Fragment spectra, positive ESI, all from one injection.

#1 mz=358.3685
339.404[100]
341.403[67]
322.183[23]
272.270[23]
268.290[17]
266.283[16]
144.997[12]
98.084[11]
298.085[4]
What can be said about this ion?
Best ion formula, uncertain: C22H48NO2+. Eluted at 1648 s.

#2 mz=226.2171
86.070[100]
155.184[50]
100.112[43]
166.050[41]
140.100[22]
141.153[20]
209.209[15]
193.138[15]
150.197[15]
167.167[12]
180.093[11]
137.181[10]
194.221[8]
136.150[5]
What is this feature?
Best ion formula, uncertain: C14H28NO+. A better scan would help confirm this. Much of the strong signal is not assigned to this ion. Eluted at 1647 s.

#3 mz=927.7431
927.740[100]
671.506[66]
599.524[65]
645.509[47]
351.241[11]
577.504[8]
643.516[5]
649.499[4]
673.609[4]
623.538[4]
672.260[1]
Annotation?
Composition C59H100NaO6+; not identified further. A better scan would help confirm this. Eluted at 1653 s.

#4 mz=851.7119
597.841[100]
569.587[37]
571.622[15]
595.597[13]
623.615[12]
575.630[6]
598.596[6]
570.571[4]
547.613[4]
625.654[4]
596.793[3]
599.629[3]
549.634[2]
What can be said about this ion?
Composition C53H96NaO6+; not identified further. A better scan would help confirm this. Eluted at 1643 s.

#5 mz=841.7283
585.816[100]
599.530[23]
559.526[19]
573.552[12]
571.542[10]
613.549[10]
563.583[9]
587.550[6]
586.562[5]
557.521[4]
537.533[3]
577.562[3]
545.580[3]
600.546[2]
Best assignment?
Composition C52H98NaO6+; not identified further. A better scan would help confirm this. Much of the strong signal is not assigned to this ion. Eluted at 1683 s.

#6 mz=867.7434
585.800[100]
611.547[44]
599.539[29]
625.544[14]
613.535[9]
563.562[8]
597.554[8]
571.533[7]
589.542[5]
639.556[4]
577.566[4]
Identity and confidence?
Composition C54H100NaO6+; not identified further. A better scan would help confirm this. Much of the strong signal is not assigned to this ion. Eluted at 1681 s.

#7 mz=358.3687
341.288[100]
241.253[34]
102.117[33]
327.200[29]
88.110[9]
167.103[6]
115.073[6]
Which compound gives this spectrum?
Composition C22H48NO2+; not identified further. Much of the strong signal is not assigned to this ion. Eluted at 1677 s.

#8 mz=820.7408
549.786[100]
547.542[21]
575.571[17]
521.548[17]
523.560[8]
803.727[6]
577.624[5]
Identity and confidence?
Composition C51H98NO6+; not identified further. A better scan would help confirm this. Much of the strong signal is not assigned to this ion. Eluted at 1644 s.

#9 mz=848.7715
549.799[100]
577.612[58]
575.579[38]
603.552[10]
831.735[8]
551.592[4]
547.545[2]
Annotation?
Best ion formula, uncertain: C53H102NO6+. Much of the strong signal is not assigned to this ion. Eluted at 1672 s.

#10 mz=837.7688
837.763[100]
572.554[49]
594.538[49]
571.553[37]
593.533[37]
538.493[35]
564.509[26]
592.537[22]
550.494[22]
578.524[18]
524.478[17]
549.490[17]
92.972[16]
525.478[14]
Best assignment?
Best ion formula, uncertain: C51H101N2O6+. This ion alone may not settle the call. Eluted at 1674 s.

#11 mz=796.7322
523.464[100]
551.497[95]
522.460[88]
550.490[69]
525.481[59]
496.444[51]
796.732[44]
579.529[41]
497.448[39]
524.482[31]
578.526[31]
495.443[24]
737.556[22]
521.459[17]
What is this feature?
Best ion formula, uncertain: C49H96NO6+. The selected precursor is its M+2 isotope peak. Eluted at 1641 s.

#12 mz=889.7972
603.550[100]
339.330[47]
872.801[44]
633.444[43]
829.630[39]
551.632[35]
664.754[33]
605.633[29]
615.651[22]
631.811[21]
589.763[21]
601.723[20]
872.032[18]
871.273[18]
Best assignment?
Best ion formula, uncertain: C55H105N2O6+. This ion alone may not settle the call. Eluted at 1669 s.

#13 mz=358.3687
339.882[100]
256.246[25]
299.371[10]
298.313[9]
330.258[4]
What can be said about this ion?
Composition C22H48NO2+; not identified further. Eluted at 1657 s.

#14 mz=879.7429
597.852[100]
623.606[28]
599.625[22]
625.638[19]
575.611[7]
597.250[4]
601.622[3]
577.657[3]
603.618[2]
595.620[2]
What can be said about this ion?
Composition C55H100NaO6+; not identified further. A better scan would help confirm this. Eluted at 1674 s.

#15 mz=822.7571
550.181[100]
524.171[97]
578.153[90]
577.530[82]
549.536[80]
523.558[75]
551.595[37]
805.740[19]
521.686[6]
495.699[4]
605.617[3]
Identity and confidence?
Best ion formula, uncertain: C51H100NO6+. Eluted at 1667 s.

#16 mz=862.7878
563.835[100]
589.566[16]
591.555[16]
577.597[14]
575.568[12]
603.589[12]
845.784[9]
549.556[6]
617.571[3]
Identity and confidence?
Best ion formula, uncertain: C54H104NO6+. A better scan would help confirm this. Much of the strong signal is not assigned to this ion. Eluted at 1679 s.

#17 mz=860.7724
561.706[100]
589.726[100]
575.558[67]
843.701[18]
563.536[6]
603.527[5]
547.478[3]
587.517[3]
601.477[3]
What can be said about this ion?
Best ion formula, uncertain: C54H102NO6+. Eluted at 1655 s.

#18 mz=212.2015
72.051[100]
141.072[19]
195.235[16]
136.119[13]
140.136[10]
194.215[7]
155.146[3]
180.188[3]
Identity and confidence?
Best ion formula, uncertain: C13H26NO+. Much of the strong signal is not assigned to this ion. Eluted at 1658 s.

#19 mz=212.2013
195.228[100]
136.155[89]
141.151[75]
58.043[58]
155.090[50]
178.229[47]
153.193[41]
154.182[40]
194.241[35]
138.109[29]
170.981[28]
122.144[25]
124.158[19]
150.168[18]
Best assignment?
Best ion formula, uncertain: C13H26NO+. Much of the strong signal is not assigned to this ion. Eluted at 1645 s.

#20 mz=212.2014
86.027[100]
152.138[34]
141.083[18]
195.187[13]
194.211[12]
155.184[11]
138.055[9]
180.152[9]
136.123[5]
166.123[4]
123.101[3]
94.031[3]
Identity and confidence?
Best ion formula, uncertain: C13H26NO+. Much of the strong signal is not assigned to this ion. Eluted at 1675 s.

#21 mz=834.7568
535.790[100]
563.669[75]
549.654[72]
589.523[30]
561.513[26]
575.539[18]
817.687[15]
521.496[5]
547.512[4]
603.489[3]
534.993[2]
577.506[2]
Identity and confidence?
Best ion formula, uncertain: C52H100NO6+. Eluted at 1653 s.

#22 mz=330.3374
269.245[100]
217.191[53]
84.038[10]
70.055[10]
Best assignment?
Composition C20H44NO2+; not identified further. Much of the strong signal is not assigned to this ion. Eluted at 1668 s.

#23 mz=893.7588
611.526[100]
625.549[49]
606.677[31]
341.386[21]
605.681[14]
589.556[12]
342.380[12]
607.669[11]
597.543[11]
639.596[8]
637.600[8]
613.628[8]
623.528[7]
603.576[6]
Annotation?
Best ion formula, uncertain: C56H102NaO6+. A better scan would help confirm this. Eluted at 1685 s.

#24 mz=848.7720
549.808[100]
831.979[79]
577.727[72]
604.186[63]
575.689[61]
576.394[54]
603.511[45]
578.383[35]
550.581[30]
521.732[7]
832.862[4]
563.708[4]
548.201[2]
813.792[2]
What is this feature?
Best ion formula, uncertain: C53H102NO6+. Much of the strong signal is not assigned to this ion. Eluted at 1665 s.

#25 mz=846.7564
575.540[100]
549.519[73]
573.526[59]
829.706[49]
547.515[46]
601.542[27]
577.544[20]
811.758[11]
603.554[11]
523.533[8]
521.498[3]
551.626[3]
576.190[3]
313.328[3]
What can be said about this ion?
Best ion formula, uncertain: C53H100NO6+. Eluted at 1649 s.

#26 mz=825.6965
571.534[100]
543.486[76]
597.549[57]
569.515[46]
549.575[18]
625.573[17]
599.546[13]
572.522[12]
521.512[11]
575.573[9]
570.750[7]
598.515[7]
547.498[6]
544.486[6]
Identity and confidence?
Composition C51H94NaO6+; not identified further. A better scan would help confirm this. Eluted at 1640 s.

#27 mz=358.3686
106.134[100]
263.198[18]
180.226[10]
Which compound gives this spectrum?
Composition C22H48NO2+; not identified further. Eluted at 1668 s.

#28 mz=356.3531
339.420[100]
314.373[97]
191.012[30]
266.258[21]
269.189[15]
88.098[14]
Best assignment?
Composition C22H46NO2+; not identified further. Much of the strong signal is not assigned to this ion. Eluted at 1680 s.

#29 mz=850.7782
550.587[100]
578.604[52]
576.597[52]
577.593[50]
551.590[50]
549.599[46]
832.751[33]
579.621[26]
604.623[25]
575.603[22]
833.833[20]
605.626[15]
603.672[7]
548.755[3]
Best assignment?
Best ion formula, uncertain: C53H102NO6+. The selected precursor is its M+2 isotope peak. Eluted at 1668 s.

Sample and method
Organism: Homo sapiens
Acquired on: LTQ Orbitrap Velos
Study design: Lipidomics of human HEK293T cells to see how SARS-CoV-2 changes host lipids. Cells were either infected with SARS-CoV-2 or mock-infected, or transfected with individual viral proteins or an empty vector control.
Material: cells
Treatment: viral protein ORF3a plasmid
Time: 48 h
Strain: HEK293T
Title: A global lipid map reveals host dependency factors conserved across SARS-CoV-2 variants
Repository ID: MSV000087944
